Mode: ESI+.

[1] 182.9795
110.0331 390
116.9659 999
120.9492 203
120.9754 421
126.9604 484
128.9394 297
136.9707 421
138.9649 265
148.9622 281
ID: Reads as inorganic or metal-containing ion. (p = 0.65). Retention time: 2.2 min.

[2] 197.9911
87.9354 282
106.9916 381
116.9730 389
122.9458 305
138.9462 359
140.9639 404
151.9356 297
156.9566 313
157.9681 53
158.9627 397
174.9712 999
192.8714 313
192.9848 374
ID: Reads as inorganic or metal-containing ion. (p = 0.65). Retention time: 2.6 min.

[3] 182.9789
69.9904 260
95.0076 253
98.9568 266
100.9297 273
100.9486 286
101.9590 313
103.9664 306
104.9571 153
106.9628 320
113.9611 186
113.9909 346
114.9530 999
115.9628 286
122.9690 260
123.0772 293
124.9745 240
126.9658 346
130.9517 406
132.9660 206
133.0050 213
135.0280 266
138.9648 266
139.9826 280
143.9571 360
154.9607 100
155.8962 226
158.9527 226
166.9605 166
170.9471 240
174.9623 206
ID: Reads as inorganic or metal-containing ion. (p = 0.65). Retention time: 2.7 min.

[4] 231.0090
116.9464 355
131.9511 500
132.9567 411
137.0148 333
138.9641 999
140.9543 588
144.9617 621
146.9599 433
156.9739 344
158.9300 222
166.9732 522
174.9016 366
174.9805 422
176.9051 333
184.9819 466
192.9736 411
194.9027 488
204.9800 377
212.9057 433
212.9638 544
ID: Reads as inorganic or metal-containing ion. (p = 0.65). Retention time: 3.0 min.

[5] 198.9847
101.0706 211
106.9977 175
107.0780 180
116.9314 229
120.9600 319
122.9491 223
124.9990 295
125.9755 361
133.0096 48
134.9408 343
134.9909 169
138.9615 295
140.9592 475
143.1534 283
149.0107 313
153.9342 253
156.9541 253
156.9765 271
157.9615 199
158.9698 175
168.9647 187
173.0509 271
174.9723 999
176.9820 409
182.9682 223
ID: Reads as inorganic or metal-containing ion. (p = 0.65). Retention time: 3.5 min.

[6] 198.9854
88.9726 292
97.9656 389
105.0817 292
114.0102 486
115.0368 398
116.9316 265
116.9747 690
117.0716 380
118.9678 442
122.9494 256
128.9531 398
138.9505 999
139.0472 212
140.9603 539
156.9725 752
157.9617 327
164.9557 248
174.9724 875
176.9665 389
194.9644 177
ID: Reads as inorganic or metal-containing ion. (p = 0.65). Retention time: 4.3 min.

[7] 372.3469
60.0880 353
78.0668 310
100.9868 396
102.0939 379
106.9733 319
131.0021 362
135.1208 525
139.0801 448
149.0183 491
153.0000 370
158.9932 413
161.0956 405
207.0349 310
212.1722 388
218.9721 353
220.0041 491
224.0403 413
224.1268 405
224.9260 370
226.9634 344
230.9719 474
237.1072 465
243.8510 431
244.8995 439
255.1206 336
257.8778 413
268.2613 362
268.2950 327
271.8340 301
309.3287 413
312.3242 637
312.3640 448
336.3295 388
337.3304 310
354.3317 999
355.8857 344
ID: Tentative composition C22H46NO3+. Much of the strong signal is not assigned to this ion. Retention time: 5.7 min.

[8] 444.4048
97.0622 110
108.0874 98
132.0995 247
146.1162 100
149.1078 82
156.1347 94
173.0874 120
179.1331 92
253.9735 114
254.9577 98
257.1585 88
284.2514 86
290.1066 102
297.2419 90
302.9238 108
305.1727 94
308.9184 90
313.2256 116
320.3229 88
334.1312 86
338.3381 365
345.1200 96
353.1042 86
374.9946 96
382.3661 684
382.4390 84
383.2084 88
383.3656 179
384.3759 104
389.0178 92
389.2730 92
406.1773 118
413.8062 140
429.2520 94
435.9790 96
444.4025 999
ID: Tentative composition C26H54NO4+. The call may need more than this one scan. Retention time: 6.7 min.

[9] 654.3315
117.0843 46
137.0919 52
187.0727 50 C5H16O5P+
220.1750 48
239.0384 52
268.1740 48
277.1094 52
279.1241 49 C15H19O5+
293.1398 43 C16H21O5+
367.1774 47
380.1636 44 C19H27NO5P+
381.2610 48 C22H37O5+
383.2104 47
389.2420 46
393.0822 95
405.3198 44
457.3594 58
467.2576 46
495.6632 47
503.7697 49
525.1857 146
526.0750 65
526.1780 99 C24H34NO8P2+ (loss of C9H20)
526.2036 45
528.1770 44
581.2426 926 C29H43O8P2+ (loss of C4H11N)
581.4417 48
582.2437 293
583.2500 86
599.5392 50
621.4319 49
637.3064 999 C33H51O8P2+ (loss of NH3)
637.4684 66
638.3086 496
639.3141 135
651.2125 46
ID: Tentative composition C33H54NO8P2+. The call may need more than this one scan. (p = 0.67). Retention time: 8.3 min.
Structure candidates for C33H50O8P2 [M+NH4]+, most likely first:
- CC(C)(C)c1ccc(OP2(=O)OCC3(CO2)COP(=O)(Oc2ccc(C(C)(C)C)cc2C(C)(C)C)OC3)c(C(C)(C)C)c1 0.34
- something else 0.66

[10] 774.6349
54.9704 83
123.0408 101
159.0586 89
164.1440 85 C11H18N+
175.1418 87
184.0717 999 C5H15NO4P+
186.0844 124
187.0974 89 C9H15O4+
191.1868 81
226.9456 221
240.1173 81
250.1698 89
251.0804 97
263.1594 95
281.1336 105
294.2105 81
297.1469 81
301.1781 134
305.1321 87
305.1947 85
313.3677 91
361.2794 118
377.2309 107
382.2069 83
394.2736 99
399.2968 103
434.3531 115
434.9008 113
441.2787 85
469.3866 115
471.2167 83
475.2564 97
477.4240 83
585.3275 87
685.4899 85
774.6438 93 C44H89NO7P+ precursor
ID: A weak lead: PC O-36:1, C44H88NO7P, [M+H]+. (p = 0.58). Retention time: 8.8 min.

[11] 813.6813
111.0804 71 C7H11O+
132.0931 86
154.8147 69
184.0719 999 C5H15NO4P+
185.0792 77
207.9947 79
259.0936 81
261.2252 62
263.1298 83
272.1227 96
275.9413 77
288.9253 79
319.1648 67
325.2885 93 C24H37+
333.2737 62
339.2839 64
341.3117 62
345.1539 60
349.1962 76
351.1930 65
376.2837 71 C23H38NO3+
389.1559 69
394.1899 62
411.3973 71
416.3656 84
418.8100 72
431.1476 67
474.2581 71
475.3673 64 C25H52N2O4P+
477.2927 74
482.2495 74
491.2247 64
556.6033 79
779.5169 65
810.6063 69
810.9444 77
ID: A weak lead: SM 42:2;O2, C47H93N2O6P, [M+H]+. (p = 0.58). Retention time: 8.8 min.

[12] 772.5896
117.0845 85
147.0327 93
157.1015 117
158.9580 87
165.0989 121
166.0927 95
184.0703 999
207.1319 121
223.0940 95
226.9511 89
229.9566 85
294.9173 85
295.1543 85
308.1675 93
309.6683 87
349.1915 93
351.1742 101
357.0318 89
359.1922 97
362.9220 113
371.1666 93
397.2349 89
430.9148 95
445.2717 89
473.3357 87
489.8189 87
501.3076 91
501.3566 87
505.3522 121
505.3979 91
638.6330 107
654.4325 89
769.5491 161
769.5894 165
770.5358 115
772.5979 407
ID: Tentative composition C43H83NO8P+. Retention time: 9.0 min.

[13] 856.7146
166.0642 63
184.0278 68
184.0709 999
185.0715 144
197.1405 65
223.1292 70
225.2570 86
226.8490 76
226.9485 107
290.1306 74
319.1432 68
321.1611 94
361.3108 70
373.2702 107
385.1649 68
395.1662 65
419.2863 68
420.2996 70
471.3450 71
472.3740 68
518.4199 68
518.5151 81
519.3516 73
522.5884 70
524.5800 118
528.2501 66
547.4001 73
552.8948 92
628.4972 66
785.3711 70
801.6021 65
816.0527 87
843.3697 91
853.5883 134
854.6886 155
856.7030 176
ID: Tentative composition C50H99NO7P+. Retention time: 9.4 min.

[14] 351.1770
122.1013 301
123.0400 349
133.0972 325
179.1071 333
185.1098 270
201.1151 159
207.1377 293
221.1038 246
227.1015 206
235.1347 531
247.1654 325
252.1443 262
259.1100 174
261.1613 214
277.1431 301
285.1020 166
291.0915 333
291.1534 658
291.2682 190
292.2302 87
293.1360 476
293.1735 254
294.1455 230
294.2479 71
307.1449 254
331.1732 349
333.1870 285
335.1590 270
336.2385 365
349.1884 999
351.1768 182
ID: Tentative composition C17H28NaO6+. The call may need more than this one scan. Much of the strong signal is not assigned to this ion. Retention time: 11.3 min.

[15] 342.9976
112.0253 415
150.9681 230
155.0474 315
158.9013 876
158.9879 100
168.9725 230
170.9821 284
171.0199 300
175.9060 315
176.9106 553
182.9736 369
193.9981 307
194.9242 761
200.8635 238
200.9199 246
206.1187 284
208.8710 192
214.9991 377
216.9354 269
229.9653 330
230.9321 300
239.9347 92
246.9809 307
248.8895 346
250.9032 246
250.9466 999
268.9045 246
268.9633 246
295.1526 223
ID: Reads as inorganic or metal-containing ion. (p = 0.65). Retention time: 13.9 min.

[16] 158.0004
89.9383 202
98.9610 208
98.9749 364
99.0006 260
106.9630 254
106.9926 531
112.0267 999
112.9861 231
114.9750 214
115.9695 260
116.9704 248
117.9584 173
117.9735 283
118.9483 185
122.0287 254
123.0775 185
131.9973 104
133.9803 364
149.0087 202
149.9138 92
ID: Reads as inorganic or metal-containing ion. (p = 0.65). Retention time: 14.0 min.

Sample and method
MS platform: maXis
Setting: coral reef ARMS plate
Material: filtrate of organisms from ARMS plate
Project: Indonesian Coral Reef ARMS
Accession: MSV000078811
